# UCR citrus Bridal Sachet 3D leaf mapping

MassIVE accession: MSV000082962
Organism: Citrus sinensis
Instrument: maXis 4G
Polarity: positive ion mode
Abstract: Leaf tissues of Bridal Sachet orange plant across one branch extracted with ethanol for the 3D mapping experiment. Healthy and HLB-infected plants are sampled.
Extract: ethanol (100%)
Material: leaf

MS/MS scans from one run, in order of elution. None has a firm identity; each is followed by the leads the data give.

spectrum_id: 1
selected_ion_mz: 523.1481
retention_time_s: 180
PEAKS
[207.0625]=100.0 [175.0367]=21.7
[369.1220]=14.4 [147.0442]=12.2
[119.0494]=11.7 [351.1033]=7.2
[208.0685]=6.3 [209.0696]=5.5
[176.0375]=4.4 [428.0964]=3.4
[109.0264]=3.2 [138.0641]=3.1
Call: Likely formula C24H26O13 ([M+H]+, ion C24H27O13+). A better scan would help confirm this. Confidence 0.90.
Peaks:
- 119.0494 C8H7O+
- 147.0442 C9H7O2+
- 175.0367 C10H7O3+
- 207.0625 C11H11O4+
- 351.1033 C17H19O8+

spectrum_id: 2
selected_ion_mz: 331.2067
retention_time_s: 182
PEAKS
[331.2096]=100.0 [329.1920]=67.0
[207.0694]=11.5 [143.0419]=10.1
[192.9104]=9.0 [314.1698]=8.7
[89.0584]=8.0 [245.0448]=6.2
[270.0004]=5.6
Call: Best ion formula, uncertain: C15H32NaO6+. This ion alone may not settle the call.

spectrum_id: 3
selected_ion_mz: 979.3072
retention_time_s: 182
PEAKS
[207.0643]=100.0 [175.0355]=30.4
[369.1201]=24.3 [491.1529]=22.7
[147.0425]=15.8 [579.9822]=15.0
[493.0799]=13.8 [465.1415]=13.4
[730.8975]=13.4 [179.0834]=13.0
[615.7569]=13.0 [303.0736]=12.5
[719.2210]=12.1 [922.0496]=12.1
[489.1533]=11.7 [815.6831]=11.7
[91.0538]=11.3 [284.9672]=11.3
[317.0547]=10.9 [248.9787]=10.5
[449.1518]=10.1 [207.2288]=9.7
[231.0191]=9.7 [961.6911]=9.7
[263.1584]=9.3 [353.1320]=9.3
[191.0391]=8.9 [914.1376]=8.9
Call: Best ion formula, uncertain: C45H55O24+. Confidence 0.55.
Peaks:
- 91.0538 C7H7+
- 147.0425 C9H7O2+
- 179.0834 C14H11+
- 207.0643 C11H11O4+
- 353.1320 C28H17+
- 369.1201 C17H21O9+
- 489.1533 C28H25O8+
- 491.1529 C24H27O11+
